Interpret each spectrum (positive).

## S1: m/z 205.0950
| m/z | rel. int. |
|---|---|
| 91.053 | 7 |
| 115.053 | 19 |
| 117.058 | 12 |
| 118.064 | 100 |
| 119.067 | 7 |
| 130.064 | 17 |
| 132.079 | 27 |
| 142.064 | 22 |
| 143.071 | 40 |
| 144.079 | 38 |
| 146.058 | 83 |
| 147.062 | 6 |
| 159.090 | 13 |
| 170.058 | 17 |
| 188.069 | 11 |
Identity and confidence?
Likely Tryptophan, NC(Cc1c[nH]c2ccccc12)C(=O)O (C11H12N2O2, [M+H]+). Class: Indoles and derivatives. Confidence 0.72. tR 2.9 min.
Peak formulas, by exact mass: 91.053: C7H7+ | 115.053: C9H7+ (C2H6N2O2 lost) | 118.064: C8H8N+ from *c1c[nH]c2ccccc12 | 130.064: C9H8N+ indolylmethyl (quinolinium) | 132.079: C9H10N+ from *Cc1c[nH]c2ccccc12 | 142.064: C10H8N+ (CH5NO2 lost) | 144.079: C10H10N+ (CH3NO2 lost) | 146.058: C9H8NO+ (C2H5NO lost) | 159.090: C10H11N2+ tryptophan immonium | 170.058: C11H8NO+ (H2O + NH3 lost) | 188.069: C11H10NO2+ (NH3 lost)
Chance of each structure for C11H12N2O2 [M+H]+: Tryptophan, NC(Cc1c[nH]c2ccccc12)C(=O)O: 72% | other: 28%

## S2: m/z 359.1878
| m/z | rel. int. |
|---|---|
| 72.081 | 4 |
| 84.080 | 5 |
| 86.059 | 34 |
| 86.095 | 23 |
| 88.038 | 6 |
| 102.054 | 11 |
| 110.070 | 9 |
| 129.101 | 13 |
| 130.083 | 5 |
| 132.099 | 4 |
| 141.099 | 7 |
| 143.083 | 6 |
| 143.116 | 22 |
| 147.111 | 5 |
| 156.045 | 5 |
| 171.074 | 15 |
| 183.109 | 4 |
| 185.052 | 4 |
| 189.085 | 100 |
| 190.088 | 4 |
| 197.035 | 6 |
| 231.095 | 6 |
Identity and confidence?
Low-mass fragments fit 102.054 C4H8NO2+, 88.038 C3H6NO2+, 86.095 C5H12N+, 86.059 C4H8NO+. Often a marker: 86.095 (leucine or isoleucine immonium); isomers are possible. Formula: undetermined. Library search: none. tR 2.9 min.

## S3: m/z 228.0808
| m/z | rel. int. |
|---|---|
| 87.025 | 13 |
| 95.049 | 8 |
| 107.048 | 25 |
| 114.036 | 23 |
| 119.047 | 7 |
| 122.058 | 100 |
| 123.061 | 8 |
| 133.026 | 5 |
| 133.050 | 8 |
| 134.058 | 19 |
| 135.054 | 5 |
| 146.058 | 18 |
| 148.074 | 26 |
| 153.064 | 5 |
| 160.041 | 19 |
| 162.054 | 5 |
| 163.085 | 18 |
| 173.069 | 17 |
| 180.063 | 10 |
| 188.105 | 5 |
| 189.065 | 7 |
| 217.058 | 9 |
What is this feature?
Formula candidates: C9H14N3O2S+ (79% of fragment height). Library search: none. tR 2.9 min.

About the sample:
Organism or sample type: Acinonyx jubatus
Acquired on: maXis
Sample metadata: health: healthy; material: feces; method: C18 positive ESI maXis; treatment: original diet (Special Beef)
Project: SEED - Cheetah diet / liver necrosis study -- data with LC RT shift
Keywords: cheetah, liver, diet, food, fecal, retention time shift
